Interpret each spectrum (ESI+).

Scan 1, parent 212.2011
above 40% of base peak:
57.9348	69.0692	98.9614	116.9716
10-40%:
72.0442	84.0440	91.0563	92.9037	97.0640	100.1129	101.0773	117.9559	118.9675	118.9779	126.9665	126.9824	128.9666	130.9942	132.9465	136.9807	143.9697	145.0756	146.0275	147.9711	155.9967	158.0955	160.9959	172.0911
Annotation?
Tentative composition C13H26NO+. Much of the strong signal is not assigned to this ion. RT 10.4 min.

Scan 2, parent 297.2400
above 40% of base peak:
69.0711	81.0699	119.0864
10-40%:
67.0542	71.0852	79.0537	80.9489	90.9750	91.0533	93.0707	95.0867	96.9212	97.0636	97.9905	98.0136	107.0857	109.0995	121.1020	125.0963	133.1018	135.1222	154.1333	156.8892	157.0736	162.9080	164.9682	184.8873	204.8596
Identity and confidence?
No formula scored well. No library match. RT 9.7 min.

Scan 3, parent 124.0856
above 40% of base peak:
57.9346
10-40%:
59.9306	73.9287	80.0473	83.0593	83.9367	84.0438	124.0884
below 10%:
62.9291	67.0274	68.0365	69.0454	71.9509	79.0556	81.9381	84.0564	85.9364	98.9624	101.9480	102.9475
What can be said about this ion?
No formula scored well. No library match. RT 9.9 min.

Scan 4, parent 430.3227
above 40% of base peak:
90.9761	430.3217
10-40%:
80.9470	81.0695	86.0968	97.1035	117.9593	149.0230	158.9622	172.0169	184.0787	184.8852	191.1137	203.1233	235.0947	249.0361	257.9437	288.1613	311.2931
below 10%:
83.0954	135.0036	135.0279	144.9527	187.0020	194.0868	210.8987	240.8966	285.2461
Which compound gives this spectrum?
No formula scored well. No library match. RT 9.7 min.

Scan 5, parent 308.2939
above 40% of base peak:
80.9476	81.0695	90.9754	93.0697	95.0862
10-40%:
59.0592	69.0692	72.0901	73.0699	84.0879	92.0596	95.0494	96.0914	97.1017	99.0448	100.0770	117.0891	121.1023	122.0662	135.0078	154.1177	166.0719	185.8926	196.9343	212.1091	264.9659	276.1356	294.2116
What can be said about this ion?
No formula scored well. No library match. RT 10.6 min.

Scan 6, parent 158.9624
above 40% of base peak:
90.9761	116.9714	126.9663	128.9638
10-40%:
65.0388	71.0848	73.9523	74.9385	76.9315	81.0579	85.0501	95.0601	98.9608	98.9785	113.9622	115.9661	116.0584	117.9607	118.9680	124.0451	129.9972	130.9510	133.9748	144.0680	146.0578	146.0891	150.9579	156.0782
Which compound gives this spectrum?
No formula scored well. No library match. RT 10.2 min.

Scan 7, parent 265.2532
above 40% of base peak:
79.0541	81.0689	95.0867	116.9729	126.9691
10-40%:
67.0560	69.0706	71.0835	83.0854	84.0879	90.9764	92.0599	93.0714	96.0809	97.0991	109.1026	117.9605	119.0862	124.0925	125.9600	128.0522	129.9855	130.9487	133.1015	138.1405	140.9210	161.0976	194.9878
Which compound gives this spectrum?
The ion is C18H33O+. Much of the strong signal is not assigned to this ion. RT 10.4 min.

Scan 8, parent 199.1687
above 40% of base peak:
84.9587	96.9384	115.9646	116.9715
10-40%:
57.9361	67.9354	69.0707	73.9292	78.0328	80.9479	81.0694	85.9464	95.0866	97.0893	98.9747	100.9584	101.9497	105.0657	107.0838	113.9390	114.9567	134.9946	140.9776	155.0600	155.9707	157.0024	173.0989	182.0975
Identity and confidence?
Tentative composition C12H23O2+. Much of the strong signal is not assigned to this ion. RT 9.8 min.

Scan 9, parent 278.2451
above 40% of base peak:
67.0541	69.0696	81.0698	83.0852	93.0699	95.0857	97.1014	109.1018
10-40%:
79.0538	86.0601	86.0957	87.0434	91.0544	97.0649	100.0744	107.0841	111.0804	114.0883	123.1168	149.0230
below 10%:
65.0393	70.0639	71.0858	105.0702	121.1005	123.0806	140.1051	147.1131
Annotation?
Likely Palmitamide, CCCCCCCCCCCCCCCC(N)=O or a close isomer (C16H33NO, [M+Na]+). Class: Fatty Acyls. This ion alone may not settle the call. RT 10.2 min.
Assigned peaks: 65.0393 C5H5+; 67.0541 C5H7+; 69.0696 C5H9+; 71.0858 C5H11+; 79.0538 C6H7+ (C10H26NNaO lost); 81.0698 C6H9+ (C10H24NNaO lost); 83.0852 C6H11+ (C10H22NNaO lost); 86.0601 C4H8NO+ (C12H25Na lost); 86.0957 C5H12N+ (C11H21NaO lost); 93.0699 C7H9+ (C9H24NNaO lost); 95.0857 C7H11+ (C9H22NNaO lost); 97.0649 C6H9O+ (C10H24NNa lost); 97.1014 C7H13+ (C9H20NNaO lost); 109.1018 C8H13+ (C8H20NNaO lost); 111.0804 C7H11O+ (C9H22NNa lost); 121.1005 C9H13+ (C7H20NNaO lost); 123.1168 C9H15+ (C7H18NNaO lost); 140.1051 C6H15NNaO+ (C10H18 lost)

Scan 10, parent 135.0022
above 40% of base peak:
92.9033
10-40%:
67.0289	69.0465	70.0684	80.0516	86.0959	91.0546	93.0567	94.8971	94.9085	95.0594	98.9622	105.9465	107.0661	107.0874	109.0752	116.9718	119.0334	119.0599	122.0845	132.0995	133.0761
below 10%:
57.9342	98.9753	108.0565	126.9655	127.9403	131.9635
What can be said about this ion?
No formula scored well. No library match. RT 9.9 min.

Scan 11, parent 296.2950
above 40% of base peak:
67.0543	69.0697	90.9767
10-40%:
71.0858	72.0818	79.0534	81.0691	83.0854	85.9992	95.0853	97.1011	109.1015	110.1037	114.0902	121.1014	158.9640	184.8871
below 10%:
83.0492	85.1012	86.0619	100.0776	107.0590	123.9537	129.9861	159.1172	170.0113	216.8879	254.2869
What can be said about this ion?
Tentative composition C19H38NO+. This spectrum alone may not be enough to confirm it. RT 10.8 min.
Assigned peaks: 67.0543 C5H7+; 69.0697 C5H9+; 71.0858 C5H11+; 72.0818 C4H10N+; 79.0534 C6H7+; 81.0691 C6H9+; 83.0492 C5H7O+; 83.0854 C6H11+; 85.1012 C6H13+; 95.0853 C7H11+; 97.1011 C7H13+ (C12H25NO lost); 109.1015 C8H13+ (C11H25NO lost); 114.0902 C6H12NO+ (C13H26 lost); 121.1014 C9H13+ (C10H25NO lost)

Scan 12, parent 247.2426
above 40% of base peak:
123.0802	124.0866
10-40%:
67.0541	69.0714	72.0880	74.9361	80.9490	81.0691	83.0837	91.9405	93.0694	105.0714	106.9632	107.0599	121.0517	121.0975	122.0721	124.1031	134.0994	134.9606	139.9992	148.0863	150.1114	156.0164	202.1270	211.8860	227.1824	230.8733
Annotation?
No formula scored well. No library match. RT 10.1 min.

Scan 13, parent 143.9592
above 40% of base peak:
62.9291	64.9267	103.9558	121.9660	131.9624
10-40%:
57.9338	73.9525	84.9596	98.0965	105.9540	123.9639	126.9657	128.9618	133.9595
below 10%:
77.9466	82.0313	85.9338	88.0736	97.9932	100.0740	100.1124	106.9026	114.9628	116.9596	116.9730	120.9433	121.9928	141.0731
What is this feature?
Reads as inorganic or metal-containing ion. RT 9.9 min.

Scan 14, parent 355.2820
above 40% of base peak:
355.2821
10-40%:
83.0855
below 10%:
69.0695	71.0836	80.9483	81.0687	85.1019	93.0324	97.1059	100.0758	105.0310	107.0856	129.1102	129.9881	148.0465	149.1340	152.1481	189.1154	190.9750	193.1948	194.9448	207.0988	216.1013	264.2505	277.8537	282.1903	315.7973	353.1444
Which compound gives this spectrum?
No formula scored well. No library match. RT 10.2 min.

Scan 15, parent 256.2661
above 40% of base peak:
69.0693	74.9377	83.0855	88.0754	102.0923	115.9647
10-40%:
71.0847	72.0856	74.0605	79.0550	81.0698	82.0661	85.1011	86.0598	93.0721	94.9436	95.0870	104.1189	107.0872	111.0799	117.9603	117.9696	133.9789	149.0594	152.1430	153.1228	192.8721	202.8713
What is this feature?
No formula scored well. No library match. RT 10.0 min.

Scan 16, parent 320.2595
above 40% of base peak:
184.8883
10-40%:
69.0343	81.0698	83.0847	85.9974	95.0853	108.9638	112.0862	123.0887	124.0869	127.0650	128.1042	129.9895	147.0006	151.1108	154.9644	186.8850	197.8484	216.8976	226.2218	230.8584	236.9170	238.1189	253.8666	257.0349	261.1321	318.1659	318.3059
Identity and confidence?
Tentative composition C20H34NO2+. Much of the strong signal is not assigned to this ion. RT 10.5 min.

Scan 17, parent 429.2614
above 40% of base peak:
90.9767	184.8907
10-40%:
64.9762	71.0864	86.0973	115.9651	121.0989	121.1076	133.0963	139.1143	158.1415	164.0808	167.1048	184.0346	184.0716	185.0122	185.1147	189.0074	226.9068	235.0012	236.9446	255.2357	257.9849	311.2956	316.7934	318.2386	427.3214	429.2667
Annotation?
No formula scored well. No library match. RT 10.0 min.

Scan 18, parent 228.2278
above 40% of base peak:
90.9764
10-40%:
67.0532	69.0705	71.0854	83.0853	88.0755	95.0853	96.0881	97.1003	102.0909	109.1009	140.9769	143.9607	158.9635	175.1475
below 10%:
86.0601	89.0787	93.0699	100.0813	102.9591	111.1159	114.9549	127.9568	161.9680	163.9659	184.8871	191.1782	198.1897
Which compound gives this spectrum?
No formula scored well. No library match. RT 10.3 min.

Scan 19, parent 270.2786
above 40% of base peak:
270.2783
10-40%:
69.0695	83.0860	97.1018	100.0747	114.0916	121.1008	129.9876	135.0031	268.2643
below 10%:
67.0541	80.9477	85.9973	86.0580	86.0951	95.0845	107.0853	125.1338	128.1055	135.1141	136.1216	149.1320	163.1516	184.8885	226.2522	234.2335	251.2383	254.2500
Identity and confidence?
Tentative composition C17H36NO+. RT 10.2 min.

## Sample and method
Run type: blank
Title: 20200311 Pseudomonas psychrophila sp JB418 MS2
